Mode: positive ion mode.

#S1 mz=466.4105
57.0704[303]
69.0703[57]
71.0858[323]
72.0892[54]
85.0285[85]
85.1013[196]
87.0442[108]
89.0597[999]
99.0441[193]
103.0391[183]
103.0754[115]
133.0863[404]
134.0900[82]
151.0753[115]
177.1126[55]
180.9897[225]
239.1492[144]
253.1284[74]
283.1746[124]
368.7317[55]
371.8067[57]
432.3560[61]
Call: Tentatively CCCCCCCCCCCCCCCOCCOCCOCCOCCOCCO or a related isomer (C25H52O6, [M+NH4]+). Estimated probability 0.52. Elutes at 6.2 min.
Candidates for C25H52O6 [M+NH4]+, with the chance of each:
CCCCCCCCCCCCCCCOCCOCCOCCOCCOCCO (0.43)
none of these (0.57)
Peaks:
57.0704 = C4H9+
69.0703 = C5H9+
71.0858 = C5H11+
85.0285 = C4H5O2+
85.1013 = C6H13+
87.0442 = C4H7O2+
99.0441 = C5H7O2+
103.0391 = C4H7O3+
103.0754 = C5H11O2+
151.0753 = C9H11O2+
239.1492 = C10H23O6+

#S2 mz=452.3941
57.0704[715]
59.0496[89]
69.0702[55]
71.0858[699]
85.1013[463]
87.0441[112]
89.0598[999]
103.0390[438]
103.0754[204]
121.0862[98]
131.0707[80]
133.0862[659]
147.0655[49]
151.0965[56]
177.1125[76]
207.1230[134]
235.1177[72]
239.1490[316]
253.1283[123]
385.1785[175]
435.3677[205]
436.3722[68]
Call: Tentatively CCCCCCCCCCCCCCOCCOCCOCCOCCOCCO or a related isomer (C24H50O6, [M+NH4]+). Class: Organooxygen compounds. Estimated probability 0.57. Elutes at 6.2 min.
Candidates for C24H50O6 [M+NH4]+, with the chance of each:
CCCCCCCCCCCCCCOCCOCCOCCOCCOCCO (0.57)
none of these (0.43)
Peaks:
57.0704 = C4H9+
59.0496 = C3H7O+
69.0702 = C5H9+
71.0858 = C5H11+
85.1013 = C6H13+
87.0441 = C4H7O2+
103.0390 = C4H7O3+
103.0754 = C5H11O2+
121.0862 = C5H13O3+
131.0707 = C6H11O3+
147.0655 = C6H11O4+
151.0965 = C6H15O4+
207.1230 = C9H19O5+
239.1490 = C10H23O6+
435.3677 = C24H51O6+ loss of NH3

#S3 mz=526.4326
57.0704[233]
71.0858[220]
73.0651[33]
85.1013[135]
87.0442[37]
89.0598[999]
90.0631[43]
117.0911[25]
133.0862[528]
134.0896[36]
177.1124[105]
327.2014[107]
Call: Tentatively CCCCCCCCCCCCCOCCOCCOCCOCCOCCOCCOCCO or a related isomer (C27H56O8, [M+NH4]+). Class: Organooxygen compounds. Estimated probability 0.69. Elutes at 6.2 min.
Candidates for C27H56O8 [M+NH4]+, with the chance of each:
CCCCCCCCCCCCCOCCOCCOCCOCCOCCOCCOCCO (0.69)
CC(C)CCCCCCCCCCOCCOCCOCCOCCOCCOCCOCCO (0.04)
none of these (0.27)
Peaks:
57.0704 = C4H9+
71.0858 = C5H11+
85.1013 = C6H13+
327.2014 = C14H31O8+ loss of C13H29N

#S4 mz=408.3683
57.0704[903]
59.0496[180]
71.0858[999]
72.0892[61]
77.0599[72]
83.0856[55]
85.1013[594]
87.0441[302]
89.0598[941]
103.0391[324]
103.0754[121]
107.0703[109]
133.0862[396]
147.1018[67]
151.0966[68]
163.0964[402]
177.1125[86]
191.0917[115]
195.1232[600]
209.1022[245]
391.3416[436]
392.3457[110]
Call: Tentatively 2-[2-[2-(2-tetradecoxyethoxy)ethoxy]ethoxy]ethanol, CCCCCCCCCCCCCCOCCOCCOCCOCCO or a related isomer (C22H46O5, [M+NH4]+). Class: Organooxygen compounds. Estimated probability 0.52. Elutes at 6.2 min.
Candidates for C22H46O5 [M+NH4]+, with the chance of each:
2-[2-[2-(2-tetradecoxyethoxy)ethoxy]ethoxy]ethanol, CCCCCCCCCCCCCCOCCOCCOCCOCCO (0.20)
none of these (0.80)
Peaks:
57.0704 = C4H9+
59.0496 = C3H7O+
71.0858 = C5H11+
77.0599 = C3H9O2+
83.0856 = C6H11+
85.1013 = C6H13+
87.0441 = C4H7O2+
103.0391 = C4H7O3+
103.0754 = C5H11O2+
107.0703 = C4H11O3+
147.1018 = C7H15O3+
151.0966 = C6H15O4+
163.0964 = C7H15O4+
195.1232 = C8H19O5+
391.3416 = C22H47O5+ loss of NH3

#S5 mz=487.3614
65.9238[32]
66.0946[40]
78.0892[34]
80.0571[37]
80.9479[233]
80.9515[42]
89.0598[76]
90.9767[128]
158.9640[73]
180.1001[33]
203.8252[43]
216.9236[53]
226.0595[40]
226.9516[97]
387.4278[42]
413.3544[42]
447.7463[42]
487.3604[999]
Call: Best ion formula, uncertain: C25H52NaO7+. This ion alone may not settle the call. Elutes at 6.3 min.

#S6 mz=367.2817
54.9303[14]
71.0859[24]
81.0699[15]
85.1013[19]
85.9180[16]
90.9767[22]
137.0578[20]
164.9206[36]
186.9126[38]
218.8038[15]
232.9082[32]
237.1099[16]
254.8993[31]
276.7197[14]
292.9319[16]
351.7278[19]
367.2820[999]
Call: Best ion formula, uncertain: C20H40NaO4+. This ion alone may not settle the call. Elutes at 6.3 min.

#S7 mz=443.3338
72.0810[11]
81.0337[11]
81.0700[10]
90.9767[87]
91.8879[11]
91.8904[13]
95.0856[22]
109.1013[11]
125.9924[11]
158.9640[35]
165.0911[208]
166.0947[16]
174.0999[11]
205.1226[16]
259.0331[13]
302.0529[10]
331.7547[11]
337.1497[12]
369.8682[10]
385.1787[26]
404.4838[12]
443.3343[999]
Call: C23H48NaO6+; most likely C23H48O6 as [M+Na]+. No structure assigned. Class: Organooxygen compounds. This ion alone may not settle the call. Estimated probability 0.89. Elutes at 6.2 min.
Peaks:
81.0337 = C5H5O+
81.0700 = C6H9+
95.0856 = C7H11+
109.1013 = C8H13+
165.0911 = C10H13O2+
443.3343 = C23H48NaO6+ (precursor)

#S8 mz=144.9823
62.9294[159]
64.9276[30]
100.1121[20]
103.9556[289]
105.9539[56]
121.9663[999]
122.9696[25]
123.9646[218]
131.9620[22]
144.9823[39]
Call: Likely inorganic or metal-containing ion. Estimated probability 0.80. Elutes at 6.2 min.

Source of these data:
Source: Homo sapiens
Acquired on: Q Exactive
Study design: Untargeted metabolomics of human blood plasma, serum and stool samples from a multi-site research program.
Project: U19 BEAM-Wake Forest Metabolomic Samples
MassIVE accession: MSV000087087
